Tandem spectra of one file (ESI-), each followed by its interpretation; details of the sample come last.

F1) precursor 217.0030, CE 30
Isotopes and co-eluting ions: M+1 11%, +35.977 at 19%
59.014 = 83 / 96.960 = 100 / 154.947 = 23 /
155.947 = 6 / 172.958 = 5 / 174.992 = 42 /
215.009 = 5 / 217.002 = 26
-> Losses from the precursor: C2H2O to 174.992. By mass alone: 59.014 C2H3O2-. tR 0.8 min.

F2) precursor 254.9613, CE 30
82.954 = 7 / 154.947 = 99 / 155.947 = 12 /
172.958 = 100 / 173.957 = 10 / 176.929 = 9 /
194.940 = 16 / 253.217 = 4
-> Likely inorganic or metal-containing ion. (p = 0.80) The spectrum may be mixed. tR 0.7 min.

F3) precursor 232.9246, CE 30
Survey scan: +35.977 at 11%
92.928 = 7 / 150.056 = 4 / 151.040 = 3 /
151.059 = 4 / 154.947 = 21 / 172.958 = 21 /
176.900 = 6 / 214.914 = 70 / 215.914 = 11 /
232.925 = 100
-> Likely inorganic or metal-containing ion. (p = 0.80). tR 0.7 min.

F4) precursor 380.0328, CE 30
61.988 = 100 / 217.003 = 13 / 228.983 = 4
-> Unassigned. tR 0.7 min.

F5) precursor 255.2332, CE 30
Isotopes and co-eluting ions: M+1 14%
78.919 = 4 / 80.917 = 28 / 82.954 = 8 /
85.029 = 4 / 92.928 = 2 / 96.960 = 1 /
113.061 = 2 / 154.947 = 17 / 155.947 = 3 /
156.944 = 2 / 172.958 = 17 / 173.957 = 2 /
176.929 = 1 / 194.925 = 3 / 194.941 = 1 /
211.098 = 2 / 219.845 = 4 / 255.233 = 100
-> Likely formula C16H32O2 ([M-H]-, ion C16H31O2-). tR 0.8 min.

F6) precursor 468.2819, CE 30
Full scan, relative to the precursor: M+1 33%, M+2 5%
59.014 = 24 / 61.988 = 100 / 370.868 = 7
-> Ranked ion formulas (unconfirmed): C21H42NO10- (score 0.78, explains 57%). By mass alone: 59.014 C2H3O2-. tR 0.7 min.

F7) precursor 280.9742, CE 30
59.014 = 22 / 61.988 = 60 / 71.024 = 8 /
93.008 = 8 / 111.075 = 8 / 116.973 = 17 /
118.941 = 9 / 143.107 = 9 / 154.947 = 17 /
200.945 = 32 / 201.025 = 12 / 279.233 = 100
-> Likely inorganic or metal-containing ion. This scan alone may not settle the call. (p = 0.78). tR 0.7 min.

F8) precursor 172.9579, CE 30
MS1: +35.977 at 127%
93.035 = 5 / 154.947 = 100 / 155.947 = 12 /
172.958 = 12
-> Ranked ion formulas (unconfirmed): C5H2ClN2OS- (score 0.38, explains 44%). Losses from the precursor: H2O to 154.947. tR 0.7 min.

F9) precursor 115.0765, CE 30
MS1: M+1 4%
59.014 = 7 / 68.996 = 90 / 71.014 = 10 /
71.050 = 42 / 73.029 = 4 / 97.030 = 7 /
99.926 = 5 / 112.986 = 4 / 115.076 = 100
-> Likely formula C6H12O2 ([M-H]-, ion C6H11O2-). tR 0.7 min.

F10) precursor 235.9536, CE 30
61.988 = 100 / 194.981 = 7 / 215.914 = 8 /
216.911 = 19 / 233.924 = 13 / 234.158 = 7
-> Likely inorganic or metal-containing ion. (p = 0.80). tR 0.7 min.

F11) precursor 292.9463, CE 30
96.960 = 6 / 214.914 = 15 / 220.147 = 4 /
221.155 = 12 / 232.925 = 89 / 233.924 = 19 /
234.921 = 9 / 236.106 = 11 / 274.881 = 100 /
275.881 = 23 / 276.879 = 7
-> Likely inorganic or metal-containing ion. (p = 0.80) The spectrum may be mixed. tR 0.7 min.

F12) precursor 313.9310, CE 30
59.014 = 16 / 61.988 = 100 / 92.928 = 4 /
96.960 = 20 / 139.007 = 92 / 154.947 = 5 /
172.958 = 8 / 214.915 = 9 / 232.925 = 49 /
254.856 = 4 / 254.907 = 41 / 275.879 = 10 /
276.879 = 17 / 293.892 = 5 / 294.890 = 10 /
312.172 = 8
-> Likely inorganic or metal-containing ion. This scan alone may not settle the call. (p = 0.78). tR 0.7 min.

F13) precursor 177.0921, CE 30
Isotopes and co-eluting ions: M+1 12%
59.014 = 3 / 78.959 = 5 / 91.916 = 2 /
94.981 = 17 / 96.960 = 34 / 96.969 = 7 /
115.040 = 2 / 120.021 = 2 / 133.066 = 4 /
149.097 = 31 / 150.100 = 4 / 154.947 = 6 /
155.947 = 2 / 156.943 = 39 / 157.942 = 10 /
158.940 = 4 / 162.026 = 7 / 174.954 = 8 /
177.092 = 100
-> Likely formula C11H14O2 ([M-H]-, ion C11H13O2-). tR 0.7 min.

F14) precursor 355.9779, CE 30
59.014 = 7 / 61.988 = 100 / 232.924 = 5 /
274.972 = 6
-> Ranked ion formulas (unconfirmed): C13H11BrNO6- (score 0.57, explains 72%). By mass alone: 59.014 C2H3O2-. tR 0.7 min.

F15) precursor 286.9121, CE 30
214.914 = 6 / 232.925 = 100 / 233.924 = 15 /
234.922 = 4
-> Likely inorganic or metal-containing ion. (p = 0.80). tR 0.7 min.

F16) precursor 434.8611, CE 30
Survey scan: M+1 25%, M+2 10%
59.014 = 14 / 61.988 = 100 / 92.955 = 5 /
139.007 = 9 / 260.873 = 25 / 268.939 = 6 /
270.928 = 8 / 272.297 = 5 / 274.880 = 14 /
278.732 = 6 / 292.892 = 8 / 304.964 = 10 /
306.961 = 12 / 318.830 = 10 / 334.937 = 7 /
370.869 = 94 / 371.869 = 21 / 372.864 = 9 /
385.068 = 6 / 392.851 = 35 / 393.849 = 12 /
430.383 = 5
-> Likely inorganic or metal-containing ion. (p = 0.80). tR 0.7 min.

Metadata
Organism: Homo sapiens
Acquired on: Thermo Q Exactive Orbitrap
Treatment: placebo
Clinical group: treatment-resistant depression
Material: blood serum
This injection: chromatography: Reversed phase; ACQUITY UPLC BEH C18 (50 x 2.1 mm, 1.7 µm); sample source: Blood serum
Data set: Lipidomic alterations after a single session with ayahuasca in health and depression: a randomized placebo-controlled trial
